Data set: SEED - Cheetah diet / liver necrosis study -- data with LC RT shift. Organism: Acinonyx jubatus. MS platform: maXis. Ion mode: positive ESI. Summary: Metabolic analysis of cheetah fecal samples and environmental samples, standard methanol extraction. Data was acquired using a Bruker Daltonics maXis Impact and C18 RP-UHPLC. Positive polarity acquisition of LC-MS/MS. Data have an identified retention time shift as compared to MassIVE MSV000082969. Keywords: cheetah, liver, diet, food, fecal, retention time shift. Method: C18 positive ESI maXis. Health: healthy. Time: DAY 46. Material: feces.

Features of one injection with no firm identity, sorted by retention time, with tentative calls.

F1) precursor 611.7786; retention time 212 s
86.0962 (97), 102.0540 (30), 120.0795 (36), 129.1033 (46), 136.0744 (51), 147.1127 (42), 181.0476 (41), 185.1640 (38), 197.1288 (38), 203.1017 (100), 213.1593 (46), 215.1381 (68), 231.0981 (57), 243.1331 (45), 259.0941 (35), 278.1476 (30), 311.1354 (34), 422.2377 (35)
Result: Fragments with one fitting formula: 120.0795 C8H10N+, 102.0540 C4H8NO2+, 86.0962 C5H12N+.

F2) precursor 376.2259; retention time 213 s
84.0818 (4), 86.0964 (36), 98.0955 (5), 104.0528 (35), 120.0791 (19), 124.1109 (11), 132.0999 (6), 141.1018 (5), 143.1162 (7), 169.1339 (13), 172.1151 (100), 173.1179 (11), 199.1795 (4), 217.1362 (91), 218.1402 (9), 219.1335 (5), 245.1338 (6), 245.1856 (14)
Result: Peaks explained: 217.1362 C10H21N2OS+, 172.1151 C9H18NS+, 104.0528 C4H10NS+, 86.0964 C5H12N+. Ion formula probably C17H34N3O4S+. Estimated probability 0.51.
Structure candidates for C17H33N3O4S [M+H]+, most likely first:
  Met-Leu-Leu, CSCCC(N)C(=O)NC(CC(C)C)C(=O)NC(CC(C)C)C(=O)O 8%
  Met-Ile-Leu, CCC(C)C(NC(=O)C(N)CCSC)C(=O)NC(CC(C)C)C(=O)O 6%
  not listed 86%

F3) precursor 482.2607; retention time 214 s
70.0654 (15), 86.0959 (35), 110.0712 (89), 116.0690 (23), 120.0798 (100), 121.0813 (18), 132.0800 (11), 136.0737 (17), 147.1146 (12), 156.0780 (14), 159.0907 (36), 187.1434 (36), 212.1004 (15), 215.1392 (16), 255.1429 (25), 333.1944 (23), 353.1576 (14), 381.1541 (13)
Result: Fragments with one fitting formula: 159.0907 C10H11N2+, 120.0798 C8H10N+, 86.0959 C5H12N+.

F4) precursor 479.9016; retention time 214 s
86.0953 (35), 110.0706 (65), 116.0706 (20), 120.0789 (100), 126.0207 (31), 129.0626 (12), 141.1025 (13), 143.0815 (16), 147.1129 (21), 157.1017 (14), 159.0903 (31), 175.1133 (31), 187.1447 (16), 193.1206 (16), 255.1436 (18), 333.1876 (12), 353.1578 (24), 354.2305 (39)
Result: Fragments with one fitting formula: 159.0903 C10H11N2+, 116.0706 C5H10NO2+, 86.0953 C5H12N+.

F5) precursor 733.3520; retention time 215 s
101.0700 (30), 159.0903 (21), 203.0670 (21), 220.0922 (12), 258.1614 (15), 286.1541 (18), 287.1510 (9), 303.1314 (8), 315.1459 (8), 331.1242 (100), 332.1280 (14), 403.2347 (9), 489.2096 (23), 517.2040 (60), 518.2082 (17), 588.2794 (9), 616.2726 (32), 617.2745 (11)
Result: Fragments with one fitting formula: 159.0903 C10H11N2+, 101.0700 C4H9N2O+.

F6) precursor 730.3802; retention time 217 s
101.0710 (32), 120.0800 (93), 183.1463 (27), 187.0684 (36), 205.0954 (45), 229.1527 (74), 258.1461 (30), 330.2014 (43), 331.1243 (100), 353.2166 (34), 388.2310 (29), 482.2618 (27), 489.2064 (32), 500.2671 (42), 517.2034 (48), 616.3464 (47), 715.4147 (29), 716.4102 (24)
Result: Fragments with one fitting formula: 120.0800 C8H10N+, 101.0710 C4H9N2O+.

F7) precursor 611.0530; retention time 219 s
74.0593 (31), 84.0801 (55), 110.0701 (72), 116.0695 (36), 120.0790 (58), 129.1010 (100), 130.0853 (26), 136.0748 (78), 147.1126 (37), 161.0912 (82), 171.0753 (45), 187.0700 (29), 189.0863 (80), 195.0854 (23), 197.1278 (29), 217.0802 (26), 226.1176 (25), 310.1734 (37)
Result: Fragments with one fitting formula: 171.0753 C7H11N2O3+, 110.0701 C5H8N3+, 84.0801 C5H10N+.

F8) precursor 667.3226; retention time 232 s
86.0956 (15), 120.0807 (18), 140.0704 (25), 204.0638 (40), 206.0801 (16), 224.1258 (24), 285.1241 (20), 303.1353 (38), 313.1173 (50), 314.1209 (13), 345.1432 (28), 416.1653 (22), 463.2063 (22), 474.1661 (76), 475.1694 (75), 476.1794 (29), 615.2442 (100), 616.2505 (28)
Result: Fragments with one fitting formula: 140.0704 C7H10NO2+, 120.0807 C8H10N+, 86.0956 C5H12N+.
